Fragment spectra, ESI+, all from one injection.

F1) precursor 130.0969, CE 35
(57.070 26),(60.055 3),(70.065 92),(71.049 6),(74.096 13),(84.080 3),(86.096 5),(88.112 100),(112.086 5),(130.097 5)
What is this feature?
Likely formula C5H11N3O ([M+H]+, ion C5H12N3O+). The spectrum may be mixed. Elutes at 6.5 min.
Annotated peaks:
- 130.097: precursor
- 112.086: C5H10N3+ (H2O lost)
- 74.096: C4H12N+ (CN2O lost)
- 71.049: C4H7O+ (CH5N3 lost)
- 70.065: C4H8N+ (CH4N2O lost)
- 57.070: C4H9+ (CH3N3O lost)
Possible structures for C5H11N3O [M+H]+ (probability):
- 4-guanidinobutanal, N=C(N)NCCCC=O 18%
- 2-hydroxypyrrolidine-1-carboximidamide, N=C(N)N1CCCC1O 13%
- something else 69%

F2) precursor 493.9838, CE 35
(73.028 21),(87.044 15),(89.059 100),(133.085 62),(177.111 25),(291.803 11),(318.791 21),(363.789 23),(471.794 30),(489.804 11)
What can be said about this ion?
No annotation. The spectrum may be mixed. Elutes at 6.3 min.

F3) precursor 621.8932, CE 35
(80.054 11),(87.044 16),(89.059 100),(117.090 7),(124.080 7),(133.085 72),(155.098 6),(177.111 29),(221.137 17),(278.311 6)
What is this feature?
No confident match or formula. The spectrum may be mixed. Elutes at 6.3 min.

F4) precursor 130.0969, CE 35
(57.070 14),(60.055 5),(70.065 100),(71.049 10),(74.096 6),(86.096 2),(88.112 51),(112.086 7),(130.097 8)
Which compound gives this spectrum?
Likely formula C5H11N3O ([M+H]+, ion C5H12N3O+). The spectrum may be mixed. Elutes at 6.4 min.
Annotated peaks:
- 130.097: precursor
- 112.086: C5H10N3+ (H2O lost)
- 74.096: C4H12N+ (CN2O lost)
- 71.049: C4H7O+ (CH5N3 lost)
- 70.065: C4H8N+ (CH4N2O lost)
- 57.070: C4H9+ (CH3N3O lost)
Possible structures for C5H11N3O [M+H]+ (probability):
- 4-guanidinobutanal, N=C(N)NCCCC=O 30%
- 2-hydroxypyrrolidine-1-carboximidamide, N=C(N)N1CCCC1O 15%
- something else 55%

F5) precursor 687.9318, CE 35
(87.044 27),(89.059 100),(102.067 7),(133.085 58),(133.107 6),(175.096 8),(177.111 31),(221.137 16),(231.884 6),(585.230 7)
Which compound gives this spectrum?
Unknown. The spectrum may be mixed. Elutes at 6.2 min.

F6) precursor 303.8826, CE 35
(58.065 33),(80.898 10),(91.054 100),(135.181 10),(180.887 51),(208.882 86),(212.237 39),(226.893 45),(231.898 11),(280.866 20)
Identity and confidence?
Likely inorganic or metal-containing ion. A better scan would help confirm this. The spectrum may be mixed. Elutes at 6.4 min.

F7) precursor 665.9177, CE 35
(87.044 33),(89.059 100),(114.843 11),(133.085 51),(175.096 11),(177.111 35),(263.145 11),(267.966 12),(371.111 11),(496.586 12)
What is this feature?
Unknown. The spectrum may be mixed. Elutes at 6.3 min.

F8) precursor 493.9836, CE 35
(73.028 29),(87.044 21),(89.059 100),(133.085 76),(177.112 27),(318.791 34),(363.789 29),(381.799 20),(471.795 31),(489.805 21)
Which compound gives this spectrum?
Unassigned. The spectrum may be mixed. Elutes at 6.2 min.

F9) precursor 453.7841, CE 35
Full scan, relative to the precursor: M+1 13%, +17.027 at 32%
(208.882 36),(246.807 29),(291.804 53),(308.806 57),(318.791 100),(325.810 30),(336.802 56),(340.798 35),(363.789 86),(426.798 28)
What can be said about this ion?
Likely inorganic or metal-containing ion. Elutes at 6.3 min.

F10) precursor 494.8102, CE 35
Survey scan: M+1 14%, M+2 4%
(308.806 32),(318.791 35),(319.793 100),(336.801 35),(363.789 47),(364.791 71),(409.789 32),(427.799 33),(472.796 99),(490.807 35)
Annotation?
Likely inorganic or metal-containing ion. Elutes at 6.4 min.

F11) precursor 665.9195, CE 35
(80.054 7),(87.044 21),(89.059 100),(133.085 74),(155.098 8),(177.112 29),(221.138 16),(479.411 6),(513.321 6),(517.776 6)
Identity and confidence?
Unknown. The spectrum may be mixed. Elutes at 6.3 min.

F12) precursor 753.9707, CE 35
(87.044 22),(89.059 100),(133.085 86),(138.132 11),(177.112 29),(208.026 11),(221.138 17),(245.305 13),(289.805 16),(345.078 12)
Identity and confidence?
Unknown. The spectrum may be mixed. Elutes at 6.3 min.

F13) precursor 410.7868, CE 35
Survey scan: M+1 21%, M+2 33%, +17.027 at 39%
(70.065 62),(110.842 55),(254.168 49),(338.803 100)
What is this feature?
Likely inorganic or metal-containing ion. A better scan would help confirm this. Elutes at 6.4 min.

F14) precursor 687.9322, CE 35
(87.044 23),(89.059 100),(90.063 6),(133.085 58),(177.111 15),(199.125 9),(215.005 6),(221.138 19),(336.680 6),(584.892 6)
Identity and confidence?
Likely multiply charged ion. Another ion of the same compound would help confirm this. The spectrum may be mixed. Elutes at 6.3 min.

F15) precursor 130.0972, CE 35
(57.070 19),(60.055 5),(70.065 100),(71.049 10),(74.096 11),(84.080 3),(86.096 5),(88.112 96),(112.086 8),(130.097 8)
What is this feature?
Likely formula C5H11N3O ([M+H]+, ion C5H12N3O+). The spectrum may be mixed. Elutes at 6.4 min.
Annotated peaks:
- 130.097: precursor
- 112.086: C5H10N3+ (H2O lost)
- 74.096: C4H12N+ (CN2O lost)
- 71.049: C4H7O+ (CH5N3 lost)
- 70.065: C4H8N+ (CH4N2O lost)
- 57.070: C4H9+ (CH3N3O lost)
Possible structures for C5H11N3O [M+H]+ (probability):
- 4-guanidinobutanal, N=C(N)NCCCC=O 18%
- 2-hydroxypyrrolidine-1-carboximidamide, N=C(N)N1CCCC1O 13%
- something else 69%

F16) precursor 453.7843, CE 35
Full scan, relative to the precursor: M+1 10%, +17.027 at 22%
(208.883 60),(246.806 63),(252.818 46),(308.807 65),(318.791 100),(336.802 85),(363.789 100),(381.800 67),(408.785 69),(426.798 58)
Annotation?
Likely inorganic or metal-containing ion. Elutes at 6.2 min.

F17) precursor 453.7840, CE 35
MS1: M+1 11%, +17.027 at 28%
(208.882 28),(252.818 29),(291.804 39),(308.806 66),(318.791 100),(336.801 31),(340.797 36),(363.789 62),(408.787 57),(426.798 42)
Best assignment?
Likely inorganic or metal-containing ion. Elutes at 6.5 min.

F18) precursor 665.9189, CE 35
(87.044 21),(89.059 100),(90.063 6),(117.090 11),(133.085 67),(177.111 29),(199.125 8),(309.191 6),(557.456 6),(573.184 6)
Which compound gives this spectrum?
Unassigned. The spectrum may be mixed. Elutes at 6.4 min.

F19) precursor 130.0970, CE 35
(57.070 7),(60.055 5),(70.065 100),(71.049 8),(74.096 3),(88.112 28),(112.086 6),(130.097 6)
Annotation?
Likely formula C5H11N3O ([M+H]+, ion C5H12N3O+). The spectrum may be mixed. Elutes at 6.3 min.
Annotated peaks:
- 130.097: precursor
- 112.086: C5H10N3+ (H2O lost)
- 71.049: C4H7O+ (CH5N3 lost)
- 70.065: C4H8N+ (CH4N2O lost)
- 57.070: C4H9+ (CH3N3O lost)
Possible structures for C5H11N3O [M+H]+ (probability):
- 4-guanidinobutanal, N=C(N)NCCCC=O 30%
- 2-hydroxypyrrolidine-1-carboximidamide, N=C(N)N1CCCC1O 15%
- something else 55%

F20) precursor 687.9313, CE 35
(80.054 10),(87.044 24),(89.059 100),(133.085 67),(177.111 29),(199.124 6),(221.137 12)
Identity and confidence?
No confident match or formula. The spectrum may be mixed. Elutes at 6.5 min.

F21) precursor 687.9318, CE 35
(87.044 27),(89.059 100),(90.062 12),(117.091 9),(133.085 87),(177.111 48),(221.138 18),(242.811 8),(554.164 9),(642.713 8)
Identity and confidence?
Likely multiply charged ion. Another ion of the same compound would help confirm this. The spectrum may be mixed. Elutes at 6.3 min.

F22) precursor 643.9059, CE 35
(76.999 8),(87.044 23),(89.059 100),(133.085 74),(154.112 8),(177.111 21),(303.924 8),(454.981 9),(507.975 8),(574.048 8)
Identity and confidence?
Unassigned. The spectrum may be mixed. Elutes at 6.3 min.

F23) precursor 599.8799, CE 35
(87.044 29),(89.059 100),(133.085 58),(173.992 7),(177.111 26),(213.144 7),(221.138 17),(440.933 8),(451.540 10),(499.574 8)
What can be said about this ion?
No annotation. The spectrum may be mixed. Elutes at 6.3 min.

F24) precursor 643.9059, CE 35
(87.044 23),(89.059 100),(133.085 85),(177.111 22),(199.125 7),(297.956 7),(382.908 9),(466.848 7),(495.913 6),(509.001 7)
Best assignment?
Unassigned. The spectrum may be mixed. Elutes at 6.4 min.

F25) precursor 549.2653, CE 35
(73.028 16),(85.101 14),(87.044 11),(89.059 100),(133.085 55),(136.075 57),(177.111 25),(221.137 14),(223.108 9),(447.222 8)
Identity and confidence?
Ion formula probably C25H37N6O8+. The spectrum may be mixed. Elutes at 6.4 min.
Annotated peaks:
- 447.222: C22H31N4O6+
- 221.137: C10H21O5+
- 177.111: C8H17O4+
- 136.075: C8H10NO+
- 133.085: C6H13O3+
- 89.059: C4H9O2+
- 87.044: C4H7O2+
- 85.101: C6H13+
- 73.028: C3H5O2+

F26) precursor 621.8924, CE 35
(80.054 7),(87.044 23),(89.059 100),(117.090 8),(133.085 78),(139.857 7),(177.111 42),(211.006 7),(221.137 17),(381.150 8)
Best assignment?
Unknown. The spectrum may be mixed. Elutes at 6.3 min.

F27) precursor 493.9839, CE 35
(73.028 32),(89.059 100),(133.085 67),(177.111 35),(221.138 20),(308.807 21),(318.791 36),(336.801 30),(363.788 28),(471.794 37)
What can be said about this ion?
No confident match or formula. The spectrum may be mixed. Elutes at 6.4 min.

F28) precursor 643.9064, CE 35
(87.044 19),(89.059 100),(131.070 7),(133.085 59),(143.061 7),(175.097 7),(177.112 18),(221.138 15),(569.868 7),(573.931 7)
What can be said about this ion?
No confident match or formula. The spectrum may be mixed. Elutes at 6.3 min.

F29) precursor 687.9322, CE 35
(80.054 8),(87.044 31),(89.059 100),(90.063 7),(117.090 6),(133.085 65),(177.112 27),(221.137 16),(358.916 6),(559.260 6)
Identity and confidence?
Likely multiply charged ion. Another ion of the same compound would help confirm this. The spectrum may be mixed. Elutes at 6.4 min.

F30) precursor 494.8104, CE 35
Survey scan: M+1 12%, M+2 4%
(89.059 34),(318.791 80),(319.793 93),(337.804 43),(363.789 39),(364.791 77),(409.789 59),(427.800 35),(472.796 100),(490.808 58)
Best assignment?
Likely inorganic or metal-containing ion. Elutes at 6.3 min.

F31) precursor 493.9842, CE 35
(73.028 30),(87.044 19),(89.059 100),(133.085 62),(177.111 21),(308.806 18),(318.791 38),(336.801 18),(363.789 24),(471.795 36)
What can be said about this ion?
No annotation. The spectrum may be mixed. Elutes at 6.4 min.

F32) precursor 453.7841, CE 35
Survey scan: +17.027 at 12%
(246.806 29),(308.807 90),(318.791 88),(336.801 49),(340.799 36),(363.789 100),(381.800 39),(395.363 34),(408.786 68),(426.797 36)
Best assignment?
Likely inorganic or metal-containing ion. Elutes at 6.4 min.

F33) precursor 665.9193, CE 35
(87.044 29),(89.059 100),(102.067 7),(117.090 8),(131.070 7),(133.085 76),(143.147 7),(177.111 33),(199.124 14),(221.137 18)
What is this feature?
No annotation. The spectrum may be mixed. Elutes at 6.5 min.

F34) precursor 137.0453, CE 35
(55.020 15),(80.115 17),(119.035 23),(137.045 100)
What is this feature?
Likely formula C5H4N4O ([M+H]+, ion C5H5N4O+). Elutes at 6.2 min.

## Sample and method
Mass spectrometer: Obitrap ID-X Tribrid
Method: HILIC, positive ESI, metabolomics
Run type: pooled QC
Sample metadata: material: Bone
Data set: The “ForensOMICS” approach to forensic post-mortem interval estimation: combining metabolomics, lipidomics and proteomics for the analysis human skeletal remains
